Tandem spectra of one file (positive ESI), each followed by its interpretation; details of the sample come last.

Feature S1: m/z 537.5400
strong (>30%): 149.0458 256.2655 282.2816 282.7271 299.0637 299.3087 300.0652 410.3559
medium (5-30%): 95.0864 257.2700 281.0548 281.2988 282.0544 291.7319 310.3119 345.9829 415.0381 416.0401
Low-mass fragments fit 149.0458 C5H9O5+, 95.0864 C7H11+. Retention time: 29.9 min.

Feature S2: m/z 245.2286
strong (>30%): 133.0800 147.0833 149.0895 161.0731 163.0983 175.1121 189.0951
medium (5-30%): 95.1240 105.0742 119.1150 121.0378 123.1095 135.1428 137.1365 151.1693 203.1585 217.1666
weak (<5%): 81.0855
Ion formula C18H29+; adduct and structure open. This scan alone may not settle the call. Some main peaks are unassigned, so the spectrum may be mixed. Retention time: 29.0 min.

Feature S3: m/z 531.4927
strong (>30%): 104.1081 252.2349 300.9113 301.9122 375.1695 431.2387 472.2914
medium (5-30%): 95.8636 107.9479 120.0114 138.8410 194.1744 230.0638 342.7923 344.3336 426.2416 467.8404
Tentative composition C34H63N2O2+. This scan alone may not settle the call. Retention time: 27.0 min.

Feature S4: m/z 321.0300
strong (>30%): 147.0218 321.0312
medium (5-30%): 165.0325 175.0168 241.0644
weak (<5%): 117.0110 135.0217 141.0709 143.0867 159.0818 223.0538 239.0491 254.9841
Likely metal adduct ion. (p = 0.52). Retention time: 26.6 min.

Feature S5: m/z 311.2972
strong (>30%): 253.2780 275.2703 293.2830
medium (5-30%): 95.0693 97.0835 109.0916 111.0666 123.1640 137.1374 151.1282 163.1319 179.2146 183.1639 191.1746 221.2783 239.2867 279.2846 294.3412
Tentative composition C20H39O2+. Some main peaks are unassigned, so the spectrum may be mixed. Retention time: 28.8 min.

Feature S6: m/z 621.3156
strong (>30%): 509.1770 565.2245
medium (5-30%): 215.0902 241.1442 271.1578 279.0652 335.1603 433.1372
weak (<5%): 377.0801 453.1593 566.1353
Ion formula C33H51O7P2+; adduct and structure open. This scan alone may not settle the call. Some main peaks are unassigned, so the spectrum may be mixed. Retention time: 27.0 min.

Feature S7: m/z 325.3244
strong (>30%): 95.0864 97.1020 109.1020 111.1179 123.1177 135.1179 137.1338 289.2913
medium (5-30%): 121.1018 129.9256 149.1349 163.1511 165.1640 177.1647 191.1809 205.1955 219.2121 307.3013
Low-mass fragments fit 137.1338 C10H17+, 123.1177 C9H15+, 121.1018 C9H13+, 111.1179 C8H15+, 109.1020 C8H13+, 97.1020 C7H13+, 95.0864 C7H11+. Retention time: 29.0 min.

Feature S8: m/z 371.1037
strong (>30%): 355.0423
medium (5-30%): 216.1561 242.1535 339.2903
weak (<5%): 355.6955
Likely metal adduct ion. This scan alone may not settle the call. (p = 0.92). Retention time: 26.3 min.

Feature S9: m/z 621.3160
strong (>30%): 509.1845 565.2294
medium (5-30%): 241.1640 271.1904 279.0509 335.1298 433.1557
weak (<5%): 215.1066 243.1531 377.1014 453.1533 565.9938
Ion formula C33H51O7P2+; adduct and structure open. This scan alone may not settle the call. Retention time: 28.1 min.

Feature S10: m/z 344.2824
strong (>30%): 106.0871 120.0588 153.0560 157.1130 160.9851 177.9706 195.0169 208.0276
Tentative composition C19H38NO4+. Retention time: 28.4 min.

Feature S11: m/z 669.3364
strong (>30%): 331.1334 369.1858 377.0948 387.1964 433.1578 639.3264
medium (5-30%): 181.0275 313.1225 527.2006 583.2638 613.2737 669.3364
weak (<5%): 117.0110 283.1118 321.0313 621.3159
Tentative formulas, best first: C34H55O9P2+ (100% of fragment height). Neutral losses: CH2O to 639.3264. Retention time: 29.5 min.

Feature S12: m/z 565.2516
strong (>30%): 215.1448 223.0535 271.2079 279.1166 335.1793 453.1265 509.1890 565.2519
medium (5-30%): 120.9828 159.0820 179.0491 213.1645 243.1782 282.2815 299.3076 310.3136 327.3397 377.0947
Tentative composition C29H43O7P2+. (p = 0.58). Retention time: 27.2 min.
Assigned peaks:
565.2519 C29H43O7P2+ precursor
509.1890 C25H35O7P2+ loss of C4H8
453.1265 C21H27O7P2+ loss of C8H16
377.0947 C15H23O7P2+ loss of C14H20
335.1793 C19H28O3P+
279.1166 C15H20O3P+
271.2079 C19H27O+
223.0535 C11H12O3P+
215.1448 C15H19O+
213.1645 C16H21+
179.0491 C6H12O4P+
159.0820 C11H11O+

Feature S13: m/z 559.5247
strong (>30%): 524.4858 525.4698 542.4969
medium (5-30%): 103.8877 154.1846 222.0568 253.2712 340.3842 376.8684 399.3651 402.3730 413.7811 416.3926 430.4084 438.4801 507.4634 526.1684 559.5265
Tentative composition C36H67N2O2+. This scan alone may not settle the call. (p = 0.81). Retention time: 29.0 min.
Assigned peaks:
559.5265 C36H67N2O2+ precursor
542.4969 C36H64NO2+ loss of NH3
524.4858 C36H62NO+ loss of H2O + NH3
430.4084 C29H52NO+ loss of C7H15NO
416.3926 C28H50NO+ loss of C8H17NO
399.3651 C28H47O+ loss of C8H20N2O

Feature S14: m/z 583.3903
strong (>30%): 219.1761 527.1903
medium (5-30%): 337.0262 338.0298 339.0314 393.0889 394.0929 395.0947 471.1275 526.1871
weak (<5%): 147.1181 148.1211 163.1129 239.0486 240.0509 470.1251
Tentative composition C33H51N4O5+. This ion alone may not settle the call. Retention time: 30.0 min.

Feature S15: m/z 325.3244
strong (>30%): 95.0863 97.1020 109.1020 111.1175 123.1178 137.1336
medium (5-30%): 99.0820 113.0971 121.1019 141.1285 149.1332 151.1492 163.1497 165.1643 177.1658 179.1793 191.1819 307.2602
Tentative composition C20H41N2O+. (p = 0.66). Retention time: 28.0 min.
Assigned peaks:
177.1658 C13H21+ loss of C7H20N2O
165.1643 C12H21+ loss of C8H20N2O
163.1497 C12H19+ loss of C8H22N2O
151.1492 C11H19+ loss of C9H22N2O
149.1332 C11H17+ loss of C9H24N2O
141.1285 C9H17O+ loss of C11H24N2
137.1336 C10H17+ loss of C10H24N2O
123.1178 C9H15+
121.1019 C9H13+
113.0971 C7H13O+
111.1175 C8H15+
109.1020 C8H13+
99.0820 C6H11O+
97.1020 C7H13+
95.0863 C7H11+

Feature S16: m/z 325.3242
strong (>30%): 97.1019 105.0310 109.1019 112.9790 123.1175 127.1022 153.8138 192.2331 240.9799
Tentative composition C20H41N2O+. This ion alone may not settle the call. Retention time: 26.9 min.

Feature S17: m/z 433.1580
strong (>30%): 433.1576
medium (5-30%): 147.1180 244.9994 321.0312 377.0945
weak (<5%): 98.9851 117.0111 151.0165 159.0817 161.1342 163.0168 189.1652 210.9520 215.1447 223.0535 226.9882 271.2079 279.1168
Neutral losses: C4H8 to 377.0945. Low-mass fragments fit 161.1342 C12H17+, 147.1180 C11H15+. Retention time: 28.6 min.

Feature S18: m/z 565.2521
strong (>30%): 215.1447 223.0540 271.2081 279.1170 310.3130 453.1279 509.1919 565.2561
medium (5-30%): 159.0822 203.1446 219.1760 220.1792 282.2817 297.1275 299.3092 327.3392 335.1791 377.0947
Not annotated. Retention time: 29.9 min.

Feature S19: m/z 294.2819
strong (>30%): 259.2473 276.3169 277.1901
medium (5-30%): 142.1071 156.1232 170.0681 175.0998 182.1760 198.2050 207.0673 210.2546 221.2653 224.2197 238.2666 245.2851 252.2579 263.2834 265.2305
Ion formula C19H36NO+; adduct and structure open. This scan alone may not settle the call. Some main peaks are unassigned, so the spectrum may be mixed. Retention time: 28.8 min.

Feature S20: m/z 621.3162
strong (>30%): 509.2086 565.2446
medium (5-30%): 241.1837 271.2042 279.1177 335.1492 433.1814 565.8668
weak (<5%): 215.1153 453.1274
Ion formula C33H51O7P2+; adduct and structure open. This scan alone may not settle the call. Retention time: 29.2 min.

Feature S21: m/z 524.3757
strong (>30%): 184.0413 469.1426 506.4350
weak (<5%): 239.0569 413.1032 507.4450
Tentative composition C26H55NO7P+. Some main peaks are unassigned, so the spectrum may be mixed. Retention time: 28.7 min.

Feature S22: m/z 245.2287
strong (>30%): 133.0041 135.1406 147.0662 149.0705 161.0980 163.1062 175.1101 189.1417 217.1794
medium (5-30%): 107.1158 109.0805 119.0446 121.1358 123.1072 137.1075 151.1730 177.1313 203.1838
Tentative composition C18H29+. This scan alone may not settle the call. Some main peaks are unassigned, so the spectrum may be mixed. Retention time: 27.9 min.

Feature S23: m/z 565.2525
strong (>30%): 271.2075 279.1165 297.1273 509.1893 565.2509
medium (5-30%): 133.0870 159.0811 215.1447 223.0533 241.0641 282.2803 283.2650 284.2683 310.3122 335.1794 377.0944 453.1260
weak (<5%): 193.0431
Neutral losses: C4H8 to 509.1893. Low-mass fragments fit 133.0870 C6H13O3+. Retention time: 28.2 min.

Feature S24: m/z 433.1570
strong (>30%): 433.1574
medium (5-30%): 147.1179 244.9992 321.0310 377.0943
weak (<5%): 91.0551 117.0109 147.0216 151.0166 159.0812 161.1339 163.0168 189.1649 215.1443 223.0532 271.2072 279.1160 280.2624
Tentative formulas, best first: C19H31O7P2+ (92% of fragment height). Neutral losses: C4H8 to 377.0943. Low-mass fragments fit 147.1179 C11H15+. Retention time: 26.4 min.

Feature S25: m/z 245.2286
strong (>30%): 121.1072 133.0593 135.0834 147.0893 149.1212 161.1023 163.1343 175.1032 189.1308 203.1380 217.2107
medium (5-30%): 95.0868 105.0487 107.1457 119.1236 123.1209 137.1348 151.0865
Ion formula C18H29+; adduct and structure open. This scan alone may not settle the call. Some main peaks are unassigned, so the spectrum may be mixed. Retention time: 29.0 min.

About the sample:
Species: Mus musculus
Mass spectrometer: LTQ Orbitrap Velos
Preparation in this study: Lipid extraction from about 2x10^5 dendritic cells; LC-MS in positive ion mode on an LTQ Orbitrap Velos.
Time: 8 h
Material: dendritic cells
Method: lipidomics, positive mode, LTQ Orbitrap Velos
Treatment: West Nile virus wild type (WNV-NY)
Title: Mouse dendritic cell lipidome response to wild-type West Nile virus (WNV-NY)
